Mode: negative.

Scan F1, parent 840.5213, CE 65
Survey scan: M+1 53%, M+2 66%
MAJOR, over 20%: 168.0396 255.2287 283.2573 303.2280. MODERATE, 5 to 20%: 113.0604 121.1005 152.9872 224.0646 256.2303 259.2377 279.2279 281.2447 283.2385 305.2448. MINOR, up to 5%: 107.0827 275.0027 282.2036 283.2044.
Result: Unknown. It comes off at 925 s.

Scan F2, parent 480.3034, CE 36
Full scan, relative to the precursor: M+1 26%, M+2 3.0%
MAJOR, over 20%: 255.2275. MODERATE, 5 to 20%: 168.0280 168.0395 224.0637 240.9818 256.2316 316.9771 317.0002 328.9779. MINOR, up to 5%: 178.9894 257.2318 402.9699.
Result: Best ion formula, uncertain: C25H42N3O6-. A better scan would help confirm this. Some main peaks are unassigned, so the spectrum may be mixed. It comes off at 899 s.

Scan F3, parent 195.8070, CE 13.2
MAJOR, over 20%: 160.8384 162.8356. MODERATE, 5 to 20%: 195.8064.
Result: Likely inorganic or metal-containing ion. It comes off at 866 s.

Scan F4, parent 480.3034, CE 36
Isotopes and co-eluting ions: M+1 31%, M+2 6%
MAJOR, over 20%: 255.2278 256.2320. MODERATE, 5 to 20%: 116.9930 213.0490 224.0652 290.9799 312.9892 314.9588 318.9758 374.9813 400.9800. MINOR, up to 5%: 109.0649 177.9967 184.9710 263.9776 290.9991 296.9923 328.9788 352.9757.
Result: Likely formula C25H43N3O6 ([M-H]-, ion C25H42N3O6-). Some main peaks are unassigned, so the spectrum may be mixed. It comes off at 878 s.

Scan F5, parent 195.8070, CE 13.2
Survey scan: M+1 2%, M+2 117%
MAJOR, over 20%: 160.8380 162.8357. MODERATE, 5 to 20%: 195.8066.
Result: Likely inorganic or metal-containing ion. It comes off at 886 s.

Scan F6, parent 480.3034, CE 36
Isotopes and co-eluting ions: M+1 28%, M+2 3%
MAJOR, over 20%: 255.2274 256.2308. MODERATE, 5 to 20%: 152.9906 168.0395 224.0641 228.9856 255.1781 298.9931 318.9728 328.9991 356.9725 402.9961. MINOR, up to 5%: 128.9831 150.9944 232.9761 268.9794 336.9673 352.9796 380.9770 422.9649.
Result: Best ion formula, uncertain: C25H42N3O6-. A better scan would help confirm this. Some main peaks are unassigned, so the spectrum may be mixed. It comes off at 920 s.

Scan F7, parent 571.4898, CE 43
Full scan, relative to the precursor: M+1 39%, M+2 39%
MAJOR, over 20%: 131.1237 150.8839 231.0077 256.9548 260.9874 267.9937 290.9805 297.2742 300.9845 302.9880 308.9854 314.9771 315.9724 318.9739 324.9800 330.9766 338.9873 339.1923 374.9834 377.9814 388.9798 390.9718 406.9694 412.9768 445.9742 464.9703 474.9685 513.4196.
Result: Best ion formula, uncertain: C34H67O6-. Some main peaks are unassigned, so the spectrum may be mixed. It comes off at 857 s.

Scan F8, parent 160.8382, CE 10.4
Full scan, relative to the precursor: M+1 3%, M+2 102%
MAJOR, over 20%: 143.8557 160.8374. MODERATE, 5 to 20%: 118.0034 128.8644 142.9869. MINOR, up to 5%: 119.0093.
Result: Likely inorganic or metal-containing ion. A better scan would help confirm this. It comes off at 902 s.

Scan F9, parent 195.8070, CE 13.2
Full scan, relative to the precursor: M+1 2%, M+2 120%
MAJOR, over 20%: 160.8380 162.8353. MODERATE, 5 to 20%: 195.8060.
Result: Likely inorganic or metal-containing ion. It comes off at 908 s.

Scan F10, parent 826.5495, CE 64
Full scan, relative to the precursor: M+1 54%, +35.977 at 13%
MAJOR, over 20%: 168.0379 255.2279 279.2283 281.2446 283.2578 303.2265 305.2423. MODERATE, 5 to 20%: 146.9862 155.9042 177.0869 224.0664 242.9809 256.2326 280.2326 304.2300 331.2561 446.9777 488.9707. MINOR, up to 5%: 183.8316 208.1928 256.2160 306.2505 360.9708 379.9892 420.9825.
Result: Ion formula C45H81NO10P-; adduct and structure open. Some main peaks are unassigned, so the spectrum may be mixed. It comes off at 873 s.

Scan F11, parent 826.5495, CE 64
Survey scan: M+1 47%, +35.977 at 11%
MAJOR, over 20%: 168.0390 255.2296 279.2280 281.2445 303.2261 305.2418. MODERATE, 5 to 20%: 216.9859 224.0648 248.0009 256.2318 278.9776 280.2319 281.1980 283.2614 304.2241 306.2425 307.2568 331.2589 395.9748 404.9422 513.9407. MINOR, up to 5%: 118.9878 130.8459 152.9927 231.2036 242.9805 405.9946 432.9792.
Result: Ion formula C45H81NO10P-; adduct and structure open. It comes off at 862 s.

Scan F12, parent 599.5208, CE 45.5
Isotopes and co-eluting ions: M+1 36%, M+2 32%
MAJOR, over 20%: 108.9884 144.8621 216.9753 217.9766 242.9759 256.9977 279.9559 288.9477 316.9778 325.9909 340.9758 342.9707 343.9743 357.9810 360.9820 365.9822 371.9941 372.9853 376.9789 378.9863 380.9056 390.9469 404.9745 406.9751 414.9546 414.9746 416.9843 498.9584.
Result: Best ion formula, uncertain: C36H71O6-. Some main peaks are unassigned, so the spectrum may be mixed. It comes off at 892 s.

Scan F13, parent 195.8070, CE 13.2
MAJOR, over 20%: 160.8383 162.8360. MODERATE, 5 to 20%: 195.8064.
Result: Likely inorganic or metal-containing ion. It comes off at 876 s.

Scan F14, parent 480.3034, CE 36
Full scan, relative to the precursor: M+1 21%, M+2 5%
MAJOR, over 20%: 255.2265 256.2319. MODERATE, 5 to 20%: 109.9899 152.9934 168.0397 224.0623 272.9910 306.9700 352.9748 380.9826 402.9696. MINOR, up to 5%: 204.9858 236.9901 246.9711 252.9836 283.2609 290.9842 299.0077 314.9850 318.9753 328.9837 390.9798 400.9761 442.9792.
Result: Best ion formula, uncertain: C25H42N3O6-. Some main peaks are unassigned, so the spectrum may be mixed. It comes off at 888 s.

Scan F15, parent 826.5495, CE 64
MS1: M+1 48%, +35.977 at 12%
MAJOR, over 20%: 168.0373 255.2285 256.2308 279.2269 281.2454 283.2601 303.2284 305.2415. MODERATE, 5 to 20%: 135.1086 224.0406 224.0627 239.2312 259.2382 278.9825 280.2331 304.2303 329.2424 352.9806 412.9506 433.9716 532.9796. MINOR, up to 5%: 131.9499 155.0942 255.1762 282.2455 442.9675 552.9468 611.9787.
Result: Ion formula C45H81NO10P-; adduct and structure open. It comes off at 893 s.

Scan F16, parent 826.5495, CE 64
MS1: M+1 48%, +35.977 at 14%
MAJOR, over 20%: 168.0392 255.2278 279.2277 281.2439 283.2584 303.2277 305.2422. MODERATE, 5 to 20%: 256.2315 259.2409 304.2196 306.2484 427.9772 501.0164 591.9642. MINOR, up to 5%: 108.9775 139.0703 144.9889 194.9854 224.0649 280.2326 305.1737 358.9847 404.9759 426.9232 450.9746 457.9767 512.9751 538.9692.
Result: Ion formula C45H81NO10P-; adduct and structure open. Some main peaks are unassigned, so the spectrum may be mixed. It comes off at 915 s.

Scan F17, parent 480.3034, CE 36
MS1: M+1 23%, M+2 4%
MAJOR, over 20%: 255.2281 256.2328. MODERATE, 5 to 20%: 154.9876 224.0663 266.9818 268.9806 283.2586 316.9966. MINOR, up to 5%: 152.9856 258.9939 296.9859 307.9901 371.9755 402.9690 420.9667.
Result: Best ion formula, uncertain: C23H47NO7P-. A better scan would help confirm this. Some main peaks are unassigned, so the spectrum may be mixed. It comes off at 856 s.

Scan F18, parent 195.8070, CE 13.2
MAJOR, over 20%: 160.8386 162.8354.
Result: Likely inorganic or metal-containing ion. It comes off at 929 s.

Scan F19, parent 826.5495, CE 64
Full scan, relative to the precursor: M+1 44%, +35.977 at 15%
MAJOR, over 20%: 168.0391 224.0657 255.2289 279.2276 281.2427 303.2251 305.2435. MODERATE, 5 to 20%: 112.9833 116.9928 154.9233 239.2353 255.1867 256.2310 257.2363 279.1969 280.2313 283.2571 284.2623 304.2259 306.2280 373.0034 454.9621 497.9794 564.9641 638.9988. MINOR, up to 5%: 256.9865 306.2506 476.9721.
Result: Ion formula C45H81NO10P-; adduct and structure open. Some main peaks are unassigned, so the spectrum may be mixed. It comes off at 926 s.

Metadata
Sample origin: Homo sapiens
MS platform: Agilent 6550 QTOF
Preparation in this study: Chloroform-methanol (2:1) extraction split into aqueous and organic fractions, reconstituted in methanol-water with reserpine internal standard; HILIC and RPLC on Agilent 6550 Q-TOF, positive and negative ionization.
Study design: Case-control metabolomics of follicular fluid from women undergoing IVF, comparing women with unexplained infertility to controls whose male partners had abnormal semen parameters. Samples were analysed by HILIC and reversed-phase LC-MS/MS in positive and negative modes.
Clinical group: unexplained infertility
Method: RPLC negative mode
Material: follicular fluid
Sample: sample source: Follicular fluid
Data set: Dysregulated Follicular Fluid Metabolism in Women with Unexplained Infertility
